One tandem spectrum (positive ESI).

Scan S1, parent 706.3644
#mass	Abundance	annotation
85.0291	249	C4H5O2+
86.0607	455	C4H8NO+
98.0969	144	C6H12N+
116.1074	999	C6H14NO+
127.0393	157	C6H7O3+
142.0864	181	C7H12NO2+
214.1803	214	C12H24NO2+
313.0342	160	C16H9O7+
342.2275	472	C18H32NO5+
360.2382	400	C18H34NO6+
399.1075	862
458.3115	403	C24H44NO7+
608.2913	561	C27H46NO14+ (C6H10O lost)
706.3650	309	C33H56NO15+ (precursor)
Assignment: Tentative composition C33H56NO15+. Energy setting: 27.5.

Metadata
Species named by the depositors: Calystegia hederacea
Mass spectrometer: Q Exactive
Data set: Reference metabolome of Calystegia hederacea, several tissues, redundant spectra removed
